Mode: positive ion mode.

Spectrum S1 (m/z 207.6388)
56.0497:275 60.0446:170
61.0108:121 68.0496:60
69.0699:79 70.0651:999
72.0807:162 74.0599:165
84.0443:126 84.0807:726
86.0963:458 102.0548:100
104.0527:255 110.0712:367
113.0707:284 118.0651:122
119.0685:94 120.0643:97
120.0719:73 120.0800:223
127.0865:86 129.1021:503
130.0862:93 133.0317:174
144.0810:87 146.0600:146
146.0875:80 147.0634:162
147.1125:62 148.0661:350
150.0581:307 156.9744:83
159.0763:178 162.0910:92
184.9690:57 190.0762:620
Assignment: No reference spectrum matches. No formula scored well. tR 46 s.

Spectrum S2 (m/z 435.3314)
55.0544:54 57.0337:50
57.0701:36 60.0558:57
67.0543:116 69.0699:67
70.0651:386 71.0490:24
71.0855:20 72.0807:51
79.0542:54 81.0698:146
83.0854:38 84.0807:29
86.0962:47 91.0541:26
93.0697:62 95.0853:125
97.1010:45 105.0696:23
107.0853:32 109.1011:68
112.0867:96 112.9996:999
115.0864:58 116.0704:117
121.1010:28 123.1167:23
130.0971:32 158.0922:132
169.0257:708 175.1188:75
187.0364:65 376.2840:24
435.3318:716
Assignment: Likely formula C24H42N4O3 ([M+H]+, ion C24H43N4O3+). tR 167 s.

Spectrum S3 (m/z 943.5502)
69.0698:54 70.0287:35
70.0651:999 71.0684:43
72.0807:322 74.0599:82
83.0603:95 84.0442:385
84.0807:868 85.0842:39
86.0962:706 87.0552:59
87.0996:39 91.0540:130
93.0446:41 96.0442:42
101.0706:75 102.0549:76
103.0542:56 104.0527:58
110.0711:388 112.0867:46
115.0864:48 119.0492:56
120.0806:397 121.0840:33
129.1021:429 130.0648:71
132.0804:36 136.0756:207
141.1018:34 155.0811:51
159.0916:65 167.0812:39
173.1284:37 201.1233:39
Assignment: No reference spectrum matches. No formula scored well. Fragments with one fitting formula: 159.0916 C10H11N2+, 155.0811 C7H11N2O2+, 136.0756 C8H10NO+, 130.0648 C9H8N+, 129.1021 C6H13N2O+, 120.0806 C8H10N+, 110.0711 C5H8N3+, 103.0542 C8H7+, 102.0549 C4H8NO2+, 101.0706 C4H9N2O+, 91.0540 C7H7+, 87.0552 C3H7N2O+, 86.0962 C5H12N+, 84.0807 C5H10N+, 84.0442 C4H6NO+, 83.0603 C4H7N2+, 74.0599 C3H8NO+, 72.0807 C4H10N+, 70.0651 C4H8N+, 69.0698 C5H9+. tR 355 s.

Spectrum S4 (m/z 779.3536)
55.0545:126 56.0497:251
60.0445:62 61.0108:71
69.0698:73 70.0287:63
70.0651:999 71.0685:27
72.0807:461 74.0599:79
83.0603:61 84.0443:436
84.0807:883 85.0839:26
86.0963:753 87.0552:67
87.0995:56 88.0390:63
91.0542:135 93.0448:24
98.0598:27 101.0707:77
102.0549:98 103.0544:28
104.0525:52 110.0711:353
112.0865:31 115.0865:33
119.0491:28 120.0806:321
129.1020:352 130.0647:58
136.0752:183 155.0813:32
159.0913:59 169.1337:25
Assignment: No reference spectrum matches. No formula scored well. Fragments with one fitting formula: 159.0913 C10H11N2+, 136.0752 C8H10NO+, 130.0647 C9H8N+, 129.1020 C6H13N2O+, 120.0806 C8H10N+, 110.0711 C5H8N3+, 102.0549 C4H8NO2+, 101.0707 C4H9N2O+, 91.0542 C7H7+, 88.0390 C3H6NO2+, 87.0552 C3H7N2O+, 86.0963 C5H12N+, 84.0807 C5H10N+, 84.0443 C4H6NO+, 83.0603 C4H7N2+, 74.0599 C3H8NO+, 72.0807 C4H10N+, 70.0651 C4H8N+, 70.0287 C3H4NO+, 69.0698 C5H9+, 60.0445 C2H6NO+, 56.0497 C3H6N+, 55.0545 C4H7+. tR 358 s.

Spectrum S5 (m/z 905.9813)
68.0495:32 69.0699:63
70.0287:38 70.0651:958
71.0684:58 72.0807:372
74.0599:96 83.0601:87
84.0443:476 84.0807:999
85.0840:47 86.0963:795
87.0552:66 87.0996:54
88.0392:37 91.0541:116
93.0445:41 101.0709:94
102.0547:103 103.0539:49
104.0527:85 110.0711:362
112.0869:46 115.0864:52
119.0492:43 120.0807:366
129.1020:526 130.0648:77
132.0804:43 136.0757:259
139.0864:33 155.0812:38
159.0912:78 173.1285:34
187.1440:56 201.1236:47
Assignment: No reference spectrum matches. No formula scored well. Fragments with one fitting formula: 159.0912 C10H11N2+, 136.0757 C8H10NO+, 130.0648 C9H8N+, 129.1020 C6H13N2O+, 120.0807 C8H10N+, 115.0864 C5H11N2O+, 110.0711 C5H8N3+, 102.0547 C4H8NO2+, 101.0709 C4H9N2O+, 91.0541 C7H7+, 87.0552 C3H7N2O+, 86.0963 C5H12N+, 84.0807 C5H10N+, 84.0443 C4H6NO+, 83.0601 C4H7N2+, 74.0599 C3H8NO+, 72.0807 C4H10N+, 70.0651 C4H8N+, 69.0699 C5H9+. tR 359 s.

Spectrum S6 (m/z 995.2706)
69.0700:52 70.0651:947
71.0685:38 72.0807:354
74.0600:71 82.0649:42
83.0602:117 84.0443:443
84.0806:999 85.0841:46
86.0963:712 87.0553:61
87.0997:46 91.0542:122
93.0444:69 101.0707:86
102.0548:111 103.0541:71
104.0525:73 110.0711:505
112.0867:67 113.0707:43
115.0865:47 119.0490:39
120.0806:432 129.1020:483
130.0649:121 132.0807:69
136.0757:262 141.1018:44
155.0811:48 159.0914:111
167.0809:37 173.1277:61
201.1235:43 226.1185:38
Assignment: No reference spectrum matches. No formula scored well. Fragments with one fitting formula: 159.0914 C10H11N2+, 136.0757 C8H10NO+, 132.0807 C9H10N+, 130.0649 C9H8N+, 129.1020 C6H13N2O+, 120.0806 C8H10N+, 112.0867 C5H10N3+, 110.0711 C5H8N3+, 103.0541 C8H7+, 102.0548 C4H8NO2+, 101.0707 C4H9N2O+, 93.0444 C5H5N2+, 91.0542 C7H7+, 87.0553 C3H7N2O+, 86.0963 C5H12N+, 84.0806 C5H10N+, 84.0443 C4H6NO+, 83.0602 C4H7N2+, 74.0600 C3H8NO+, 72.0807 C4H10N+, 70.0651 C4H8N+, 69.0700 C5H9+. tR 360 s.

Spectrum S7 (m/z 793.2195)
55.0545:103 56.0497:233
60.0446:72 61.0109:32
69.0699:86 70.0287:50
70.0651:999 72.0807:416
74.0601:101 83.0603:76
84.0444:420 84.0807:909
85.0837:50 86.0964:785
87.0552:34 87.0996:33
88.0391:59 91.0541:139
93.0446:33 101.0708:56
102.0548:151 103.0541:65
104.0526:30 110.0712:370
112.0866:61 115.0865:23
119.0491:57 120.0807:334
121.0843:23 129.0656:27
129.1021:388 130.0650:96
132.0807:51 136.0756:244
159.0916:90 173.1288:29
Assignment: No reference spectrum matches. No formula scored well. Fragments with one fitting formula: 159.0916 C10H11N2+, 136.0756 C8H10NO+, 132.0807 C9H10N+, 130.0650 C9H8N+, 129.1021 C6H13N2O+, 120.0807 C8H10N+, 112.0866 C5H10N3+, 110.0712 C5H8N3+, 103.0541 C8H7+, 102.0548 C4H8NO2+, 101.0708 C4H9N2O+, 91.0541 C7H7+, 88.0391 C3H6NO2+, 86.0964 C5H12N+, 84.0807 C5H10N+, 84.0444 C4H6NO+, 83.0603 C4H7N2+, 74.0601 C3H8NO+, 72.0807 C4H10N+, 70.0651 C4H8N+, 70.0287 C3H4NO+, 69.0699 C5H9+, 60.0446 C2H6NO+, 56.0497 C3H6N+, 55.0545 C4H7+. tR 362 s.

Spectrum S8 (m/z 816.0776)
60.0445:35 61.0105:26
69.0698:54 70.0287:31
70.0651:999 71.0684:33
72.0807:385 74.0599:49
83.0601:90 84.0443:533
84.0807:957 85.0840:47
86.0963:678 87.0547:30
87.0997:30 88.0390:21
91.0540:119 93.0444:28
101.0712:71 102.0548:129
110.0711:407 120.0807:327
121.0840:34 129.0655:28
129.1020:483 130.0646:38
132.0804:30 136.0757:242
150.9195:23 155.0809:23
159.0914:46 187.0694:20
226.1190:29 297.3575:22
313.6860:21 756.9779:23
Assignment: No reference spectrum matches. No formula scored well. Fragments with one fitting formula: 136.0757 C8H10NO+, 129.1020 C6H13N2O+, 120.0807 C8H10N+, 110.0711 C5H8N3+, 102.0548 C4H8NO2+, 101.0712 C4H9N2O+, 91.0540 C7H7+, 86.0963 C5H12N+, 84.0807 C5H10N+, 84.0443 C4H6NO+, 83.0601 C4H7N2+, 72.0807 C4H10N+, 70.0651 C4H8N+, 69.0698 C5H9+. tR 368 s.

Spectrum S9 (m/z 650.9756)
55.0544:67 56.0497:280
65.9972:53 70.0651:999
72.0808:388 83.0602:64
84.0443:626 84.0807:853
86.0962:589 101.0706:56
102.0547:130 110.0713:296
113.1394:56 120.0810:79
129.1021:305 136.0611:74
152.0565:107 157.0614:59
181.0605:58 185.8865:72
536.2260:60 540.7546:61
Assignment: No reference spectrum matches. No formula scored well. Fragments with one fitting formula: 129.1021 C6H13N2O+, 120.0810 C8H10N+, 110.0713 C5H8N3+, 102.0547 C4H8NO2+, 101.0706 C4H9N2O+, 86.0962 C5H12N+, 84.0807 C5H10N+, 84.0443 C4H6NO+, 83.0602 C4H7N2+, 72.0808 C4H10N+, 70.0651 C4H8N+, 56.0497 C3H6N+, 55.0544 C4H7+. tR 374 s.

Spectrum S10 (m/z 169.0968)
56.0496:40(C3H6N+ loss of C5H7NO2) 58.0652:27
67.0542:57(C5H7+ loss of C3H6N2O2) 69.0698:23
70.0651:973(C4H8N+ loss of C4H5NO2) 72.0442:114(C3H6NO+ loss of C5H7NO)
72.0807:38 79.0540:30
81.0697:94(C6H9+ loss of C2H4N2O2) 84.0442:103(C4H6NO+ loss of C4H7NO)
84.0807:32 86.0963:27
95.0853:69(C7H11+ loss of CH2N2O2) 96.0807:56(C6H10N+ loss of C2H3NO2)
98.0599:224(C5H8NO+ loss of C3H5NO) 99.0551:123(C4H7N2O+ loss of C4H6O)
105.0697:25 109.0281:26
109.0647:28 109.1009:28
110.0596:27 113.1071:29
117.9657:35 123.0551:27
123.0802:61 124.0395:28
124.0754:35 127.0498:32
140.9846:23 141.0542:43
141.0658:61(C6H9N2O2+ loss of C2H4) 141.1019:112(C7H13N2O+ loss of CO)
151.0864:46(C8H11N2O+ loss of H2O) 152.0346:29
152.0703:38 169.0968:999(C8H13N2O2+ precursor)
Assignment: Tentatively Cyclo(-Ala-Pro), CC1N=C(O)C2CCCN2C1=O (C8H12N2O2, [M+H]+). (p = 0.65). tR 424 s.
Structure candidates for C8H12N2O2 [M+H]+, most likely first: Cyclo(-Ala-Pro), CC1N=C(O)C2CCCN2C1=O: 65%; 3-methyl-6-prop-2-enylpiperazine-2,5-dione, C=CCC1NC(=O)C(C)NC1=O: 3%; not listed: 32%

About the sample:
Species: Mus musculus
Instrument: Q Exactive
Study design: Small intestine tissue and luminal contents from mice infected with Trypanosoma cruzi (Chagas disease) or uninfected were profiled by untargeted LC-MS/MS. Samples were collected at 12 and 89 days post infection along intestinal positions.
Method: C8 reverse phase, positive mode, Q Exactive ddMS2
Time: 89 days post infection
Setting: duodenum
Distance from anus: 50 cm
Material: small intestine tissue
Health: healthy
Treatment: uninfected control
Dataset: Mice GIMap Small-Intestine Positive
Repository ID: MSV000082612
